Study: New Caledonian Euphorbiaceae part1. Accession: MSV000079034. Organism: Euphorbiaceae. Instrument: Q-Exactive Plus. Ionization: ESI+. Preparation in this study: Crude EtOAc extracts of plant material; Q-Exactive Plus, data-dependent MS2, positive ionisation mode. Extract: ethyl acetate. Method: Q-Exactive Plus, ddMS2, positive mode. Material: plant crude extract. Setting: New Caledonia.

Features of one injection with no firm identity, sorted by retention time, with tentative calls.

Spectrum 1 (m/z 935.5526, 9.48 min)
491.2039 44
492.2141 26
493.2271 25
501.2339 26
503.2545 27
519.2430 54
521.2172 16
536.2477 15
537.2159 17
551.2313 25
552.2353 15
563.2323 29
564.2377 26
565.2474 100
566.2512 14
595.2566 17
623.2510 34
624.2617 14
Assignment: Formula: undetermined. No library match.

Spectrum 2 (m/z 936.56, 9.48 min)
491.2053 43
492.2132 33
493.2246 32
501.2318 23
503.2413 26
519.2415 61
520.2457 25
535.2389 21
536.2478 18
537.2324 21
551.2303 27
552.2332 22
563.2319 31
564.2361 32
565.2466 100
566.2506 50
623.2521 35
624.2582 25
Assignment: Best ion formula, uncertain: C55H75N4O9+. What was isolated is the M+1 isotope of that ion.

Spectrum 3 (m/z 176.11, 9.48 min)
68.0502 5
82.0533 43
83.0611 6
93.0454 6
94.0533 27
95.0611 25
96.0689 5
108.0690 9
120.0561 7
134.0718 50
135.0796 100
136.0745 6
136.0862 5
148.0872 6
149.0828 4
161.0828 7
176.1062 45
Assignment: Formula: undetermined. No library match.

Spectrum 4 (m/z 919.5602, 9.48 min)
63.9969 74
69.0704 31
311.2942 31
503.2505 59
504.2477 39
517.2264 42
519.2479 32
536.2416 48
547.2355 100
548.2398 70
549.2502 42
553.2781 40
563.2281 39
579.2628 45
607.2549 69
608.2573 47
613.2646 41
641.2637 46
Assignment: By mass alone: 69.0704 C5H9+. Formula: undetermined. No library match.

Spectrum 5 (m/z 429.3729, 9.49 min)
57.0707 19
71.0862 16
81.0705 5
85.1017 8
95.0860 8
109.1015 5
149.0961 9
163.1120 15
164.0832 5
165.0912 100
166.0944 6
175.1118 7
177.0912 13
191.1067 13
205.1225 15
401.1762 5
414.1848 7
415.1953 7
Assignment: By mass alone: 95.0860 C7H11+, 85.1017 C6H13+, 71.0862 C5H11+, 57.0707 C4H9+. Formula: undetermined. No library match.

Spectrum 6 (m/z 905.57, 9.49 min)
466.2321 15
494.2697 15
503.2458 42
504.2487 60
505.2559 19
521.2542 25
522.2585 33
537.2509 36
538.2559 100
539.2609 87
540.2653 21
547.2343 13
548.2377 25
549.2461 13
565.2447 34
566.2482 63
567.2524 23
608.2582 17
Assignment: [M+H]+ of C55H74N4O7; a weak lead is C=Cc1c(C)c2cc3nc(c4c5nc(cc6[nH]c(cc1[nH]2)c(C)c6CC)C(C)=C5C(=O)OC4(O)C(=O)OC)C(CCC(=O)OCC=C(C)CCCC(C)CCCC(C)CCCC(C)C)C3C or something close to it. Likely class: Tetrapyrroles and derivatives. What was isolated is the M+2 isotope of that ion.

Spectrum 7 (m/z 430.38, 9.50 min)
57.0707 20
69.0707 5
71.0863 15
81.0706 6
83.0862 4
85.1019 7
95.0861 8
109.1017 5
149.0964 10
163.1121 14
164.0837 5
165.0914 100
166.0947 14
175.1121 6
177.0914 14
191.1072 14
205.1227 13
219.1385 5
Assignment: By mass alone: 163.1121 C11H15O+, 149.0964 C10H13O+, 95.0861 C7H11+, 85.1019 C6H13+, 81.0706 C6H9+, 71.0863 C5H11+, 57.0707 C4H9+. Formula: undetermined. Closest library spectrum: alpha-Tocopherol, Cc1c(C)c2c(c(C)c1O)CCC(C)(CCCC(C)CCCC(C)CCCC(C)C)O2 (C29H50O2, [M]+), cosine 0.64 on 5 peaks; too weak to name it.

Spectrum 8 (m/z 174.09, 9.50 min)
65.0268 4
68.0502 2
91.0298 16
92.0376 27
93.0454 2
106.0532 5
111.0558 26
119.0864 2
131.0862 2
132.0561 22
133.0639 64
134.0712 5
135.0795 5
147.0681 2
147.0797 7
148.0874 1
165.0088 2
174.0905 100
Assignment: By mass alone: 134.0712 C7H8N3+. Formula: undetermined. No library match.

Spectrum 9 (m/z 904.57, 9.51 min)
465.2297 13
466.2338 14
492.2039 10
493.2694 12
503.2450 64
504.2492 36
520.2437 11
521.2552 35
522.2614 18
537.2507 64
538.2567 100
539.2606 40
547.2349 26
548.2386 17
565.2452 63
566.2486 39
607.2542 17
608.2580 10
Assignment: [M+H]+ of C55H74N4O7; a weak lead is C=Cc1c(C)c2cc3nc(c4c5nc(cc6[nH]c(cc1[nH]2)c(C)c6CC)C(C)=C5C(=O)OC4(O)C(=O)OC)C(CCC(=O)OCC=C(C)CCCC(C)CCCC(C)CCCC(C)C)C3C or something close to it. Likely class: Tetrapyrroles and derivatives. What was isolated is the M+1 isotope of that ion.

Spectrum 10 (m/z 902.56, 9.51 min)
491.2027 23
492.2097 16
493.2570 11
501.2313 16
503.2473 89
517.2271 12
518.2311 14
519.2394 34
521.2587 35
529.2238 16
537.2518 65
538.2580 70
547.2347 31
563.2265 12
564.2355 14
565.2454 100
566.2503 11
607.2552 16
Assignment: Formula: undetermined. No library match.

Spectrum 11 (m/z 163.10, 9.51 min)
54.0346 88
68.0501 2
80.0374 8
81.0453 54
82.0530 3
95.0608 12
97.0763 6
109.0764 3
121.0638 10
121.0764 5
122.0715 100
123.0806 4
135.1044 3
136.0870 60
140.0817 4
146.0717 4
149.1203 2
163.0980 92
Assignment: By mass alone: 122.0715 C6H8N3+, 121.0764 C7H9N2+, 95.0608 C5H7N2+, 81.0453 C4H5N2+, 54.0346 C3H4N+. Formula: undetermined. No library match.

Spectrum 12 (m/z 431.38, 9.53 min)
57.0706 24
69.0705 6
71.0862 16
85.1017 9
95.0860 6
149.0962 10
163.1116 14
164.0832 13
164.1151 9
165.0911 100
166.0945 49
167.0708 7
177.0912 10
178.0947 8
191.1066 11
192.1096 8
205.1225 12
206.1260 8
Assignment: By mass alone: 95.0860 C7H11+, 85.1017 C6H13+, 71.0862 C5H11+, 69.0705 C5H9+, 57.0706 C4H9+. Formula: undetermined. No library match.

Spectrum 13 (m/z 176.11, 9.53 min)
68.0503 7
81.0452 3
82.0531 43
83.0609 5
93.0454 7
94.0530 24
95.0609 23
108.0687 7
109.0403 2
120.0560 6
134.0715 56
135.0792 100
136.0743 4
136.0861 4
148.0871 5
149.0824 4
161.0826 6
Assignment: Formula: undetermined. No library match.

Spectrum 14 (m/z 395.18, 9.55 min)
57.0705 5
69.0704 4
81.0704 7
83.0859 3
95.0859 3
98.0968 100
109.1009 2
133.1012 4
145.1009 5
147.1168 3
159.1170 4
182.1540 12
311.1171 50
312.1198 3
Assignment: By mass alone: 145.1009 C11H13+, 98.0968 C6H12N+, 81.0704 C6H9+. Formula: undetermined. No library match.

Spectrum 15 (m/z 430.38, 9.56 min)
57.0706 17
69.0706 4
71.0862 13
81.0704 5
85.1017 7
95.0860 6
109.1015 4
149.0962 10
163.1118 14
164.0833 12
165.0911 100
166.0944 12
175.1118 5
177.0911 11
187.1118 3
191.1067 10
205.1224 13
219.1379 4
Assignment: By mass alone: 95.0860 C7H11+, 85.1017 C6H13+, 71.0862 C5H11+, 57.0706 C4H9+. Formula: undetermined. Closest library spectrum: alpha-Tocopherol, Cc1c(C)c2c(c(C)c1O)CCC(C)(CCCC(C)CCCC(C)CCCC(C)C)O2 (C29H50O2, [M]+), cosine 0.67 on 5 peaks; too weak to name it.

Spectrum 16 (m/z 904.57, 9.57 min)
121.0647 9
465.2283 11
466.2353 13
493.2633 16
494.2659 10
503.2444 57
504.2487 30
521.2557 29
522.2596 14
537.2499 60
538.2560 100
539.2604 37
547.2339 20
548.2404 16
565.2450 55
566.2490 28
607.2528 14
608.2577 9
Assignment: [M+H]+ of C55H74N4O7; a weak lead is C=Cc1c(C)c2cc3nc(c4c5nc(cc6[nH]c(cc1[nH]2)c(C)c6CC)C(C)=C5C(=O)OC4(O)C(=O)OC)C(CCC(=O)OCC=C(C)CCCC(C)CCCC(C)CCCC(C)C)C3C or something close to it. Likely class: Tetrapyrroles and derivatives. What was isolated is the M+1 isotope of that ion.

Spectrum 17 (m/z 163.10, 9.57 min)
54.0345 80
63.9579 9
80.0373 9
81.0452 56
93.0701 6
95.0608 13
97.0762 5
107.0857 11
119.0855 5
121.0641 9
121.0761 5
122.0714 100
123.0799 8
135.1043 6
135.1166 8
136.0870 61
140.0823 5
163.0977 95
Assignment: By mass alone: 119.0855 C9H11+, 107.0857 C8H11+, 95.0608 C5H7N2+, 93.0701 C7H9+, 81.0452 C4H5N2+, 54.0345 C3H4N+. Formula: undetermined. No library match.

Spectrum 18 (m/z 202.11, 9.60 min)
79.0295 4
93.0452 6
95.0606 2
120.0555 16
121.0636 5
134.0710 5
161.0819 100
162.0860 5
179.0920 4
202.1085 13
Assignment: By mass alone: 134.0710 C7H8N3+, 120.0555 C6H6N3+, 93.0452 C5H5N2+. Formula: undetermined. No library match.

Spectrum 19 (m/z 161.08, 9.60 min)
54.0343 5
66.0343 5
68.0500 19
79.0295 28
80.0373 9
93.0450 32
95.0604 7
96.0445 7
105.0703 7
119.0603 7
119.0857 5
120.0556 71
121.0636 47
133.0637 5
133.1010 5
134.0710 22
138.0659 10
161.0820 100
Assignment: By mass alone: 134.0710 C7H8N3+, 96.0445 C5H6NO+, 95.0604 C5H7N2+, 93.0450 C5H5N2+, 79.0295 C4H3N2+, 68.0500 C4H6N+, 66.0343 C4H4N+, 54.0343 C3H4N+. Formula: undetermined. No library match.

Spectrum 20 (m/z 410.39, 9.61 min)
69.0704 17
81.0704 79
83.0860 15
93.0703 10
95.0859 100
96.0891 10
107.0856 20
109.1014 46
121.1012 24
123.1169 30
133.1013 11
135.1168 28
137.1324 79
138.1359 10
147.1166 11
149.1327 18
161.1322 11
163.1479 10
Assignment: By mass alone: 163.1479 C12H19+, 161.1322 C12H17+, 149.1327 C11H17+, 147.1166 C11H15+, 137.1324 C10H17+, 123.1169 C9H15+, 109.1014 C8H13+, 107.0856 C8H11+, 95.0859 C7H11+, 93.0703 C7H9+, 83.0860 C6H11+, 81.0704 C6H9+, 69.0704 C5H9+. Formula: undetermined. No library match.

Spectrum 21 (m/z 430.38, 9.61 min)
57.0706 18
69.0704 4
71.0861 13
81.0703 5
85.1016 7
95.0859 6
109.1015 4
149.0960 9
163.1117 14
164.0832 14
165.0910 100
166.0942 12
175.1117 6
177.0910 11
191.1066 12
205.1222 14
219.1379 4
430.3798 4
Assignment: By mass alone: 95.0859 C7H11+, 85.1016 C6H13+, 71.0861 C5H11+, 57.0706 C4H9+. Formula: undetermined. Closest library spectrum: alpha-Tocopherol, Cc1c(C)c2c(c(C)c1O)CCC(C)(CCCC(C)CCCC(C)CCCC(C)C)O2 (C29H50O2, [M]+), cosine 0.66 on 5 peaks; too weak to name it.

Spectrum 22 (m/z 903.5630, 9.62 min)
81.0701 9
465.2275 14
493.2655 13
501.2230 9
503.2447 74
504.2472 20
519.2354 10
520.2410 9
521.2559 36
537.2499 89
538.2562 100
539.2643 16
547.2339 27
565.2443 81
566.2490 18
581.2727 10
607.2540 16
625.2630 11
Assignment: By mass alone: 81.0701 C6H9+. Formula: undetermined. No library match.

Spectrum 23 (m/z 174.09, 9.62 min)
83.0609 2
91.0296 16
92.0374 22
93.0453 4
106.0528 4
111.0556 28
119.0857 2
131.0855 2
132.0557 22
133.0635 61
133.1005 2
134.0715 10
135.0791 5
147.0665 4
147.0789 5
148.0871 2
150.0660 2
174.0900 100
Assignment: By mass alone: 134.0715 C7H8N3+, 132.0557 C7H6N3+. Formula: undetermined. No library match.

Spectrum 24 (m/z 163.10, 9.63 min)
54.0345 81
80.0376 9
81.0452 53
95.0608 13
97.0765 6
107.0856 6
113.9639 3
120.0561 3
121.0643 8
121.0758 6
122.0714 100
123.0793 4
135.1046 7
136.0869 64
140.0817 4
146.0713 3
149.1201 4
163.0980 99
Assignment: By mass alone: 107.0856 C8H11+, 95.0608 C5H7N2+, 81.0452 C4H5N2+, 54.0345 C3H4N+. Formula: undetermined. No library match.

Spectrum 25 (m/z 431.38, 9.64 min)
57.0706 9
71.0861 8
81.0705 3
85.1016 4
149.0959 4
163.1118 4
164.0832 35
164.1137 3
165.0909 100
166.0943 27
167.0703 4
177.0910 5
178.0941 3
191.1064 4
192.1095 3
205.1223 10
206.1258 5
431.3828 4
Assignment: Best ion formula, uncertain: C29H49O2+. What was isolated is the M+2 isotope of that ion.
